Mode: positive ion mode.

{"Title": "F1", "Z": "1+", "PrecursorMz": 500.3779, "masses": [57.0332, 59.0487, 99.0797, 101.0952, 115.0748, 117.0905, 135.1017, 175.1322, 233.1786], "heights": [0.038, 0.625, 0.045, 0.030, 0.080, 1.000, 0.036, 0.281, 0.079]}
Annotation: Peaks explained: 175.1322 C9H19O3+, 117.0905 C6H13O2+, 59.0487 C3H7O+. [M+NH4]+ of C24H50O9, probably PPG (8), CC(O)COC(C)COC(C)COC(C)COC(C)COC(C)COC(C)COC(C)CO. Likely class: Organooxygen compounds. RT 7.1 min.
Chance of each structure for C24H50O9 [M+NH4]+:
  PPG (8), CC(O)COC(C)COC(C)COC(C)COC(C)COC(C)COC(C)COC(C)CO, p=0.72
  CC(O)COC(C)COC(C)COC(C)COCC(C)OCC(C)OCC(C)OCC(C)O, p=0.06
  not listed, p=0.22

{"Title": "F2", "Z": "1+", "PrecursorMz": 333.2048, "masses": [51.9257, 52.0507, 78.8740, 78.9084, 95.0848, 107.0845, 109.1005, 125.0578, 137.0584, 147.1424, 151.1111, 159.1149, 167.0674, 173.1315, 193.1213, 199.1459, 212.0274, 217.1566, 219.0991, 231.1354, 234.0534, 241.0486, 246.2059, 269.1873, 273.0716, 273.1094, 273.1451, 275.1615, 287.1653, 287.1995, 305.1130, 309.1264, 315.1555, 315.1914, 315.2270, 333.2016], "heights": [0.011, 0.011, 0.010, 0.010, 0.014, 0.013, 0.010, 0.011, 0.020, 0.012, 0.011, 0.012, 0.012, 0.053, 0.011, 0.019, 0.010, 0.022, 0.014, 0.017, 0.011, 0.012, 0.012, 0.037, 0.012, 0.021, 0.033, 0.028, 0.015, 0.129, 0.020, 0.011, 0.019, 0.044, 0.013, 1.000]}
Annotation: Mass differences fit CH2O2 to 287.1995. Low-mass fragments fit 173.1315 C13H17+, 151.1111 C10H15O+, 109.1005 C8H13+, 107.0845 C8H11+, 95.0848 C7H11+. No confident formula. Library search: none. RT 7.6 min.

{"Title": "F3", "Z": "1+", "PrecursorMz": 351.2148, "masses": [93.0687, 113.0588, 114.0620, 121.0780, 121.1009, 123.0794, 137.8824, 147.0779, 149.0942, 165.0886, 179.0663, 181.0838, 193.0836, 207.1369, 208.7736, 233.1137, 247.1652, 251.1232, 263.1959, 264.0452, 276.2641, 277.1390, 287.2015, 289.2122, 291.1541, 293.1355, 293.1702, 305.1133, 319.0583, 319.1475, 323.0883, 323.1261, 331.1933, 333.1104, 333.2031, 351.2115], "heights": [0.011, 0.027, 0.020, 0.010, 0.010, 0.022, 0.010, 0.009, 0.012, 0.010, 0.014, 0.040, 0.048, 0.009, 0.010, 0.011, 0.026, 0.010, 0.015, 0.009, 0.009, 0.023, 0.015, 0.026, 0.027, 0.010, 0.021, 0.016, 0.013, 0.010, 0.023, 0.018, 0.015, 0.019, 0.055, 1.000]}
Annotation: Mass differences fit H2O to 333.2031. Low-mass fragments fit 121.1009 C9H13+, 113.0588 C6H9O2+. No confident formula. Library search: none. RT 7.6 min.

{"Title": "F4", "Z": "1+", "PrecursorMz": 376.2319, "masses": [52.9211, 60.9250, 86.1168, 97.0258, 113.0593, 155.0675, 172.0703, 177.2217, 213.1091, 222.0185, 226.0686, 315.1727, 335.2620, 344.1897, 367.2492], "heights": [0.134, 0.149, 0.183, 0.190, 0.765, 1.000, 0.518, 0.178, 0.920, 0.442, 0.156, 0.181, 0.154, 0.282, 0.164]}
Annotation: Best ion formula, uncertain: C18H34NO7+. Another ion of the same compound would help confirm this. RT 7.6 min.

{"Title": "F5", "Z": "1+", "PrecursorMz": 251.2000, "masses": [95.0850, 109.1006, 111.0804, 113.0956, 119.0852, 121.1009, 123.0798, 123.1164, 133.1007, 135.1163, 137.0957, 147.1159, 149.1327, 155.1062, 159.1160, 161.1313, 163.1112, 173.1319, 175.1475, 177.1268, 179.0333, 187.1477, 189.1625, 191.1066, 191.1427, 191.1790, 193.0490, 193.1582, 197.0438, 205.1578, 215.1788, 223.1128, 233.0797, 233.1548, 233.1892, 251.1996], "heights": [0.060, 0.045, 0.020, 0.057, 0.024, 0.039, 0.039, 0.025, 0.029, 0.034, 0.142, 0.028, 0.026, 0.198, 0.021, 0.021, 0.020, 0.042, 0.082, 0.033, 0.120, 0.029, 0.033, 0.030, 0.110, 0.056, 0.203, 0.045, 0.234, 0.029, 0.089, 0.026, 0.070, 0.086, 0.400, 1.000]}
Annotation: Mass differences fit H2O to 233.1892, 2 H2O to 215.1788, C2H4O2 to 191.1790. Assigned ions: 233.1892 C16H25O+, 155.1062 C9H15O2+. Likely formula C16H26O2 ([M+H]+, ion C16H27O2+). RT 7.9 min.

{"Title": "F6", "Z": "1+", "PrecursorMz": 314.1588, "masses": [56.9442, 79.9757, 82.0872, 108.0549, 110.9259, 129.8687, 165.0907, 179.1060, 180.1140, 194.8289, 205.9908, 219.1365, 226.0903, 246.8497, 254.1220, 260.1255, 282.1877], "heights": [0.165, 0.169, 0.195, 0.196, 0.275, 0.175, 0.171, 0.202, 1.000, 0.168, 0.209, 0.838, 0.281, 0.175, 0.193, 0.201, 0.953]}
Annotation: Low-mass fragments fit 165.0907 C10H13O2+, 108.0549 C5H6N3+. No confident formula. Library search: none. RT 8.1 min.

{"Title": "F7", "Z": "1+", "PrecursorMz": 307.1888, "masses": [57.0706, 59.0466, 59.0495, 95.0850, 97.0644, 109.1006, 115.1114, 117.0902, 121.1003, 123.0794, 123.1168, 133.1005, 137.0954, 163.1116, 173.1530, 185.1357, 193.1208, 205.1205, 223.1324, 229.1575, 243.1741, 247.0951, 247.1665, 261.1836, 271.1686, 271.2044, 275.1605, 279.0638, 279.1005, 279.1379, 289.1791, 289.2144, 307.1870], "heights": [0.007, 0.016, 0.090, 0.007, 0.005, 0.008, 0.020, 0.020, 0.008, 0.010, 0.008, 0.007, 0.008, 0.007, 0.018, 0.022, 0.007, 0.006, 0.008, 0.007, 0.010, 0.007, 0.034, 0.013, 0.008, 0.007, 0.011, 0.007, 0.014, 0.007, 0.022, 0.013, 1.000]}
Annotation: Mass differences fit H2O to 289.1791, CH2O2 to 261.1836, C2H4O2 to 247.1665. Low-mass fragments fit 173.1530 C10H21O2+, 137.0954 C9H13O+, 123.1168 C9H15+, 121.1003 C9H13+, 117.0902 C6H13O2+, 115.1114 C7H15O+, 109.1006 C8H13+, 95.0850 C7H11+. No confident formula. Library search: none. RT 8.2 min.

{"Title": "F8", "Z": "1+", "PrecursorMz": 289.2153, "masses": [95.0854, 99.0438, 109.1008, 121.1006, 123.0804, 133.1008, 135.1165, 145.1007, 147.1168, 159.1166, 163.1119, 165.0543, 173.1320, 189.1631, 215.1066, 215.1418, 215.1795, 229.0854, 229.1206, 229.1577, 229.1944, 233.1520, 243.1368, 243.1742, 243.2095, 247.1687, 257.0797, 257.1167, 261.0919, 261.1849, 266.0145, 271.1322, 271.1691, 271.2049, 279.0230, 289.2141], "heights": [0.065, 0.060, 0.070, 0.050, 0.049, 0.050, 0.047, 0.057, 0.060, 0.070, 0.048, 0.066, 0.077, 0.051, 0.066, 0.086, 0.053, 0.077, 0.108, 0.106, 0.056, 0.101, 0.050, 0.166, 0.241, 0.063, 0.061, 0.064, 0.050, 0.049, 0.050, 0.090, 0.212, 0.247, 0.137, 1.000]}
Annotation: Mass differences fit H2O to 271.2049, CH2O2 to 243.2095, C2H6O to 243.1742, C4H8 to 233.1520. Main product ions: 271.2049 C19H27O+, 243.2095 C18H27+, 243.1742 C17H23O+, 229.1577 C16H21O+. Best ion formula, uncertain: C19H29O2+. RT 8.3 min.

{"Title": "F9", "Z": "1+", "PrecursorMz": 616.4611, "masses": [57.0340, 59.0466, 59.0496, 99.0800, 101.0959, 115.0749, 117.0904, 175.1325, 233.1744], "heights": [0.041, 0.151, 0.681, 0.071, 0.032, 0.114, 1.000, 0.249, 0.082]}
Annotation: Main product ions: 117.0904 C6H13O2+, 59.0496 C3H7O+. Tentatively PPG (10), CC(O)COC(C)COC(C)COC(C)COC(C)COC(C)COC(C)COC(C)COC(C)COC(C)CO (C30H62O11, [M+NH4]+). RT 8.3 min.
Chance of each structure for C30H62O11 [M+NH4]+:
  PPG (10), CC(O)COC(C)COC(C)COC(C)COC(C)COC(C)COC(C)COC(C)COC(C)COC(C)CO, p=0.65
  CC(O)COC(C)COC(C)COC(C)COC(C)COCC(C)OCC(C)OCC(C)OCC(C)OCC(C)O, p=0.07
  not listed, p=0.28

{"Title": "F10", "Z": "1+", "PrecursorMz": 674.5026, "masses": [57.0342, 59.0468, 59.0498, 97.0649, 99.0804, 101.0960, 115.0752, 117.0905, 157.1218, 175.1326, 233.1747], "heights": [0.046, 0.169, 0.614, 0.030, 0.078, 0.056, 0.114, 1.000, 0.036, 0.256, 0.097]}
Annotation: Fragment formulas: 117.0905 C6H13O2+, 59.0498 C3H7O+. [M+NH4]+ of C33H68O12, probably PPG (11), CC(O)COC(C)COC(C)COC(C)COC(C)COC(C)COC(C)COC(C)COC(C)COC(C)COC(C)CO. Likely class: Organooxygen compounds. RT 8.7 min.
Chance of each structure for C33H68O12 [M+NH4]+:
  PPG (11), CC(O)COC(C)COC(C)COC(C)COC(C)COC(C)COC(C)COC(C)COC(C)COC(C)COC(C)CO, p=0.88
  not listed, p=0.12

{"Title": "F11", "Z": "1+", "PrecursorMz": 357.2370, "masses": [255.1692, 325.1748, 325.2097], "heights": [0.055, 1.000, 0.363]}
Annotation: Mass differences fit CH4O to 325.2097. Best ion formula, uncertain: C18H33N2O5+. RT 8.8 min.

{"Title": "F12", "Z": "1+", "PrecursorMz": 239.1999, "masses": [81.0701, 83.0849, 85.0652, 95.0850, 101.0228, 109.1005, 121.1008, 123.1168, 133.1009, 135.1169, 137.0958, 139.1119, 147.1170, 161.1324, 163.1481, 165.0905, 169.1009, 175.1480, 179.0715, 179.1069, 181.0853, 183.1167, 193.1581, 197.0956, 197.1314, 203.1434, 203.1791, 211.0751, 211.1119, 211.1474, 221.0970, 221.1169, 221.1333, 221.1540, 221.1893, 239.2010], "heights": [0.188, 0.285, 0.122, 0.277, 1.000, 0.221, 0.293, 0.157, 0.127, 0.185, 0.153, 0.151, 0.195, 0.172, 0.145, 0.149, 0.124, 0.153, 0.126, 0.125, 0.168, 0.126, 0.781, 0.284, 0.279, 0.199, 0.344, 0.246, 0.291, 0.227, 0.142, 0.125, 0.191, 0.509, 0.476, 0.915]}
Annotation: Mass differences fit H2O to 221.1893, 2 H2O to 203.1791, C2H6O to 193.1581. Likely formula C15H26O2 ([M+H]+, ion C15H27O2+). RT 9.0 min.

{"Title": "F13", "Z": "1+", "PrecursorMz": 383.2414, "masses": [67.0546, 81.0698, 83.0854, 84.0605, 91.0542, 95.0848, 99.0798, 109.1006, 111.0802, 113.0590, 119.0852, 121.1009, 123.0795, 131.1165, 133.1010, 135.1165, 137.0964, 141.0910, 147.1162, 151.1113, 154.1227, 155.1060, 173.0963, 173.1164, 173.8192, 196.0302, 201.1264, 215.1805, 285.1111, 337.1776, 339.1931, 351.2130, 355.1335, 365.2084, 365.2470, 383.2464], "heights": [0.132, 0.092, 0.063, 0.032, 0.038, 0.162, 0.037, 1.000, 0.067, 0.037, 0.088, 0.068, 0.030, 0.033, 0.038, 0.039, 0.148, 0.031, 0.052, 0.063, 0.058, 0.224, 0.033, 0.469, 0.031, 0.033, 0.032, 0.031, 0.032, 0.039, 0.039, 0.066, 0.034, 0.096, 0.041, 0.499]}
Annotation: Best ion formula, uncertain: C21H35O6+. Another ion of the same compound would help confirm this. RT 9.0 min.

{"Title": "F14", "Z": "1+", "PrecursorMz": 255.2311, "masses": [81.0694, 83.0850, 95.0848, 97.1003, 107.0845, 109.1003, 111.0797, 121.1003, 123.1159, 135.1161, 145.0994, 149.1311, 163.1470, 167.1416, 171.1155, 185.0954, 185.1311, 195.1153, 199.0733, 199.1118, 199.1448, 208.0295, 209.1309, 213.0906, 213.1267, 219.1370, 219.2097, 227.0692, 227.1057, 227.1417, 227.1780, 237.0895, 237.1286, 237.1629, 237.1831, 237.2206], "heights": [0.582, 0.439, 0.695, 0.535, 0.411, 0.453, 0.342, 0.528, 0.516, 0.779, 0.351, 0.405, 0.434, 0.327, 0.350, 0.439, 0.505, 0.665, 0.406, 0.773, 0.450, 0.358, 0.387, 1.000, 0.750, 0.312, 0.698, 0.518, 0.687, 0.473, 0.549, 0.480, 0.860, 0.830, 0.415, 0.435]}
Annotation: Mass differences fit H2O to 237.2206, 2 H2O to 219.2097. Main product ions: 219.2097 C16H27+, 135.1161 C10H15+. Best ion formula, uncertain: C16H31O2+. RT 9.2 min.

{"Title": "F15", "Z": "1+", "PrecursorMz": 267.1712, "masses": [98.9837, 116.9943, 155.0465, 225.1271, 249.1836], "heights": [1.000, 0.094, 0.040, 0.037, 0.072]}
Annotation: [M+H]+ of C12H27O4P, probably Tributyl phosphate, CCCCOP(=O)(OCCCC)OCCCC. Likely class: Organic phosphoric acids and derivatives. RT 9.2 min.
Chance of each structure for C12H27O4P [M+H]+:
  Tributyl phosphate, CCCCOP(=O)(OCCCC)OCCCC, p=0.82
  not listed, p=0.18

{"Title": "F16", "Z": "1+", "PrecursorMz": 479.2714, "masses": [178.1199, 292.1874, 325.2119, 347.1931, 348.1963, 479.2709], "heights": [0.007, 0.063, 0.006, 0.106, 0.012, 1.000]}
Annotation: Assigned ions: 347.1931 C17H28N2NaO4+, 292.1874 C15H27NNaO3+, 178.1199 C9H17NNaO+. Likely formula C23H40N2O7 ([M+Na]+, ion C23H40N2NaO7+). RT 9.3 min.

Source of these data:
Source given for the study: environmental samples
Mass spectrometer: LTQ Orbitrap Elite
Material: sea spray aerosol on filter
Title: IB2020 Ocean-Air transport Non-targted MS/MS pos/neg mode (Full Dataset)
